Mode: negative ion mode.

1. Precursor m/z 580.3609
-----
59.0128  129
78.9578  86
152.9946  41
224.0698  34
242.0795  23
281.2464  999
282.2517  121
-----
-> Tentatively the lipid LPC 18:1 (C26H52NO7P, [M+CH3COO]-).
Peak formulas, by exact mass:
  281.2464 = C18H33O2-
  152.9946 = C3H6O5P-
  78.9578 = O3P-
  59.0128 = C2H3O2-

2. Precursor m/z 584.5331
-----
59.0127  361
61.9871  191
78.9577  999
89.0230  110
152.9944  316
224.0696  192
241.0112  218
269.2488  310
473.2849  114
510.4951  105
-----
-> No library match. No formula scored well. Fragments with one fitting formula: 89.0230 C3H5O3-, 59.0127 C2H3O2-.

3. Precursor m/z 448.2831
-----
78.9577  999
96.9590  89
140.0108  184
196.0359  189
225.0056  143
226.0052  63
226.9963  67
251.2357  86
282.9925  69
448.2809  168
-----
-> Tentatively the lipid LPE O-17:2 (C22H44NO6P, [M-H]-).
Peak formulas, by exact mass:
  448.2809 = C22H43NO6P- (precursor)
  251.2357 = C17H31O-
  196.0359 = C5H11NO5P-
  140.0108 = C2H7NO4P-
  78.9577 = O3P-

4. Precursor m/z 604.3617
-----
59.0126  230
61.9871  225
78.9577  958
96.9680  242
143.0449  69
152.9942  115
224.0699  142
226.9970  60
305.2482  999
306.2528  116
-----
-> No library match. No formula scored well. Fragments with one fitting formula: 143.0449 C5H7N2O3-.

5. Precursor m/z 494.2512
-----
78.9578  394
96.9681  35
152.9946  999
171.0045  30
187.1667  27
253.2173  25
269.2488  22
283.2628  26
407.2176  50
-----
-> Probably LPS 16:1, C22H42NO9P, as [M-H]-.
Peak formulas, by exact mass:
  407.2176 = C19H36O7P- loss of C3H5NO2
  152.9946 = C3H6O5P-
  78.9578 = O3P-

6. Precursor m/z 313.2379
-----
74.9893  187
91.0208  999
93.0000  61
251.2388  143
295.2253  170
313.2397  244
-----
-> Composition C18H33O4-; not identified further. A better scan would help confirm this. Much of the strong signal is not assigned to this ion.

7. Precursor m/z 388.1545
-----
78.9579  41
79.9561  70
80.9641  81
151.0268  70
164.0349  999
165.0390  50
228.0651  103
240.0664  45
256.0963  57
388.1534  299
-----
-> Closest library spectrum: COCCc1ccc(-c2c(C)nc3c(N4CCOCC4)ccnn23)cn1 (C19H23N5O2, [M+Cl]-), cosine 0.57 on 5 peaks; too weak to name it. No formula scored well.

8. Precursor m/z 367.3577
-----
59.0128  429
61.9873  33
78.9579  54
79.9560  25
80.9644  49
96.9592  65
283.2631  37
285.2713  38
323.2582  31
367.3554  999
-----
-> Best ion formula, uncertain: C24H47O2-.
Peak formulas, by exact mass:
  367.3554 = C24H47O2- (precursor)
  283.2631 = C18H35O2- loss of C6H12
  59.0128 = C2H3O2-

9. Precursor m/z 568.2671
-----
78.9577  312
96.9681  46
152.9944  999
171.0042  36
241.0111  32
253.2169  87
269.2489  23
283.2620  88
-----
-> Tentatively the lipid LPS 22:6 (C28H44NO9P, [M-H]-).
Peak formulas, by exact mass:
  283.2620 = C18H35O2-
  152.9944 = C3H6O5P-
  96.9681 = H2O4P-
  78.9577 = O3P-

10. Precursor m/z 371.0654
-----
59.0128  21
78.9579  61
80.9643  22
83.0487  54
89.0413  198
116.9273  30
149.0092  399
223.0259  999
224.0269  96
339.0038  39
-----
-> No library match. Ranked ion formulas (unconfirmed): C13H15N4O7S-, score 0.29.

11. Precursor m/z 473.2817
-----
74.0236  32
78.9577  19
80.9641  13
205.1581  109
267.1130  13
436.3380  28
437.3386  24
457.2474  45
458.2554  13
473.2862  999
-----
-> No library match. No formula scored well. Fragments with one fitting formula: 74.0236 C2H4NO2-.

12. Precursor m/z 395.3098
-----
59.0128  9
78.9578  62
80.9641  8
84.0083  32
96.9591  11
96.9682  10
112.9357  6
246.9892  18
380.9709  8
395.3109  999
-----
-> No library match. No formula scored well. Fragments with one fitting formula: 84.0083 C3H2NO2-, 59.0128 C2H3O2-.

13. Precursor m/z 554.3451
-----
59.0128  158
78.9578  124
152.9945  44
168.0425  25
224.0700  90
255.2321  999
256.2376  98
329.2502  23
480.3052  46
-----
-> Tentatively the lipid LPC 16:0 (C24H50NO7P, [M+CH3COO]-).
Peak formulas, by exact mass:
  480.3052 = C23H47NO7P- loss of C3H6O2
  255.2321 = C16H31O2-
  224.0700 = C14H10NO2-
  152.9945 = C3H6O5P-
  78.9578 = O3P-
  59.0128 = C2H3O2-

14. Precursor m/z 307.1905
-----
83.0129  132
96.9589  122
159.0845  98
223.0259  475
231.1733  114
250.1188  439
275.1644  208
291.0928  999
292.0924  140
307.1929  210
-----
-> Best ion formula, uncertain: C18H27O4-. Much of the strong signal is not assigned to this ion.

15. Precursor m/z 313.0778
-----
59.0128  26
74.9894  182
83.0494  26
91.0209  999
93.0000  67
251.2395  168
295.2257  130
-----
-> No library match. Ranked ion formulas (unconfirmed): C11H21O6S2-, score 0.09.

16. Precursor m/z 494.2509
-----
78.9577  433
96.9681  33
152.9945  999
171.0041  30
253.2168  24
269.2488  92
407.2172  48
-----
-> Probably LPS 16:1, C22H42NO9P, as [M-H]-.
Peak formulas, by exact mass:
  407.2172 = C19H36O7P- loss of C3H5NO2
  152.9945 = C3H6O5P-
  78.9577 = O3P-

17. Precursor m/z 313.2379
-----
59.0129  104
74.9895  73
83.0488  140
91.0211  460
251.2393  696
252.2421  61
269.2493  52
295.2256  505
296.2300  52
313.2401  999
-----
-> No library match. No formula scored well. Neutral losses: H2O to 295.2256. Fragments with one fitting formula: 59.0129 C2H3O2-.

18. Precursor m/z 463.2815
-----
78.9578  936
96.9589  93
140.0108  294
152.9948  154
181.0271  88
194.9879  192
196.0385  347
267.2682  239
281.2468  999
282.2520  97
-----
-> Probably LPA 20:1, C23H45O7P, as [M-H]-.
Peak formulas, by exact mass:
  281.2468 = C18H33O2-
  267.2682 = C18H35O-
  152.9948 = C3H6O5P-
  140.0108 = C6H4O4-•
  78.9578 = O3P-

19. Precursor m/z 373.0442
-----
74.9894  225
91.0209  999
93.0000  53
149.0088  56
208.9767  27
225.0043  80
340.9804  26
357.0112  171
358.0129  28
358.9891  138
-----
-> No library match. Ranked ion formulas (unconfirmed): C12H13N4O8S-, score 0.11.

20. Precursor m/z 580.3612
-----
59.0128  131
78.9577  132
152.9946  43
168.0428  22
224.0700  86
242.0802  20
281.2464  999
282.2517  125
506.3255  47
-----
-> Tentatively the lipid LPC 18:1 (C26H52NO7P, [M+CH3COO]-).
Peak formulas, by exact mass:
  281.2464 = C18H33O2-
  224.0700 = C14H10NO2-
  152.9946 = C3H6O5P-
  78.9577 = O3P-
  59.0128 = C2H3O2-

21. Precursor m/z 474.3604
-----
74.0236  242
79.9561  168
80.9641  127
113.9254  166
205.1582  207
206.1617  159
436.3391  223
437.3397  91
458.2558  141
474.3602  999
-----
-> Tentatively N-tetracosanoyl-taurine, CCCCCCCCCCCCCCCCCCCCCCCC(=O)NCCS(=O)(=O)O or a related isomer (C26H53NO4S, [M-H]-).

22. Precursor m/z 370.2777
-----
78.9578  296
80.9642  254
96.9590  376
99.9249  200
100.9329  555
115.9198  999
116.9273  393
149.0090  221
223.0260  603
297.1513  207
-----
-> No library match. No formula scored well.

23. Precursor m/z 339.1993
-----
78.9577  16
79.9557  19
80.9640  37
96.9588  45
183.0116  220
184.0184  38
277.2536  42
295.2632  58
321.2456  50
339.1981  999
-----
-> Ion C19H31O3S-, likely [M-H]- of C19H32O3S; structure open.
Ranked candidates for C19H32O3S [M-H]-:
  4-tridecylbenzenesulfonic acid, CCCCCCCCCCCCCc1ccc(S(=O)(=O)O)cc1, p=0.27
  3-tridecylbenzenesulfonic acid, CCCCCCCCCCCCCc1cccc(S(=O)(=O)O)c1, p=0.04
  4-tridecan-3-ylbenzenesulfonic acid, CCCCCCCCCCC(CC)c1ccc(S(=O)(=O)O)cc1, p=0.03
  something else, p=0.66
Peak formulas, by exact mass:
  339.1981 = C19H31O3S- (precursor)
  184.0184 = C8H8O3S-•
  183.0116 = C8H7O3S-
  80.9640 = HO3S-

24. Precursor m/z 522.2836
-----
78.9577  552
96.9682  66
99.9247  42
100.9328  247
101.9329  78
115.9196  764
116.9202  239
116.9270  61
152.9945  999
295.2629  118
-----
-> Probably LPS 18:1, C24H46NO9P, as [M-H]-.
Peak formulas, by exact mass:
  295.2629 = C19H35O2-
  152.9945 = C3H6O5P-
  96.9682 = H2O4P-
  78.9577 = O3P-

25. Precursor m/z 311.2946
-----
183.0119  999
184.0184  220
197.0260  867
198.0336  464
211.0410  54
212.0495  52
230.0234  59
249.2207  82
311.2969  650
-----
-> Ion C20H39O2-, likely [M-H]- of C20H40O2; structure open.

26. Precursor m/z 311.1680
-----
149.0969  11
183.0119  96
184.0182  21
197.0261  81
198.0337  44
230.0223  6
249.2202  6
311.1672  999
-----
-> Ion C17H27O3S-, likely [M-H]- of C17H28O3S; structure open. Likely class: Benzene and substituted derivatives.
Ranked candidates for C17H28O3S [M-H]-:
  4-undecan-3-ylbenzenesulfonic acid, CCCCCCCCC(CC)c1ccc(S(=O)(=O)O)cc1, p=0.13
  4-undecan-6-ylbenzenesulfonic acid, CCCCCC(CCCCC)c1ccc(S(=O)(=O)O)cc1, p=0.11
  C11-LAS, CCCCCCC(CCCC)c1ccc(S(=O)(=O)O)cc1, p=0.07
  4-undecan-2-ylbenzenesulfonic acid, CCCCCCCCCC(C)c1ccc(S(=O)(=O)O)cc1, p=0.07
  something else, p=0.62
Peak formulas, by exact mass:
  311.1672 = C17H27O3S- (precursor)
  198.0337 = C9H10O3S-•
  197.0261 = C9H9O3S-
  149.0969 = C10H13O-

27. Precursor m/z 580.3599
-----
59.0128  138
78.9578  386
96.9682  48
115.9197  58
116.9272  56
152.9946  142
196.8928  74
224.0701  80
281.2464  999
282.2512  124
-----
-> Tentatively the lipid LPC 18:1 (C26H52NO7P, [M+CH3COO]-).
Peak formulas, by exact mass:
  281.2464 = C18H33O2-
  224.0701 = C14H10NO2-
  152.9946 = C3H6O5P-
  96.9682 = H2O4P-
  78.9578 = O3P-
  59.0128 = C2H3O2-

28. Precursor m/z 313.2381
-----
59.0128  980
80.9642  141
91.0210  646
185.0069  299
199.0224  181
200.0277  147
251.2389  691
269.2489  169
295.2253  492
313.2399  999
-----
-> Composition C18H33O4-; not identified further.

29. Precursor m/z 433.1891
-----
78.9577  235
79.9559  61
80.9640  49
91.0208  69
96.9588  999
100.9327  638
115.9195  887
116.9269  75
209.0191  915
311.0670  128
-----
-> Best ion formula, uncertain: C18H32F3O6S-. Another ion of the same compound would help confirm this.

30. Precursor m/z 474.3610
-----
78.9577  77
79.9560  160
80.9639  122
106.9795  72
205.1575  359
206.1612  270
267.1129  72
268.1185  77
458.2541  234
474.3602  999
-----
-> Ion C26H52NO4S-, likely [M-H]- of C26H53NO4S; structure open.

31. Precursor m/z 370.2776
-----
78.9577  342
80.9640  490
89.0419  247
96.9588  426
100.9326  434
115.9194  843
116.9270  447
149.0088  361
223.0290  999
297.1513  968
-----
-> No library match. No formula scored well.

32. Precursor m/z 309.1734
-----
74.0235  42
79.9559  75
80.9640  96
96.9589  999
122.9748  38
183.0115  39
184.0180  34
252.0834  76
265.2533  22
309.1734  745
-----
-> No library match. Ranked ion formulas (unconfirmed): C14H29O5S-, score 0.59. The first would be C14H30O5S as [M-H]-. Assuming C14H29O5S-: fragments: 96.9589 HO4S-, 80.9640 HO3S-.

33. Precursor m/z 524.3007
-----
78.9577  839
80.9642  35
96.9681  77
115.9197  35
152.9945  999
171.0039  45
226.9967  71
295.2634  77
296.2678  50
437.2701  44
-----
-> Probably LPS 18:0, C24H48NO9P, as [M-H]-.
Peak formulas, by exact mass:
  152.9945 = C3H6O5P-
  96.9681 = H2O4P-
  78.9577 = O3P-

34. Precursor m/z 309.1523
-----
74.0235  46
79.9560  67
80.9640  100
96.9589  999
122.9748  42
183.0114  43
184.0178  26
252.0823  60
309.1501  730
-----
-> Reads as copper adduct ion (CuC17H28N-).

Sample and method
Species named by the depositors: Rattus norvegicus
Instrument: Thermo Q Exactive HF-X Orbitrap
Sample metadata: method: negative ion mode, reversed phase HSS T3; material: Rat H9C2 cell line; chromatography: Reversed phase; ACQUITY UPLC HSS T3 (100 x 2.1mm,1.8um)
Title: The metabolic effects of succinylation and desuccinylation of HADHB at lysine 292
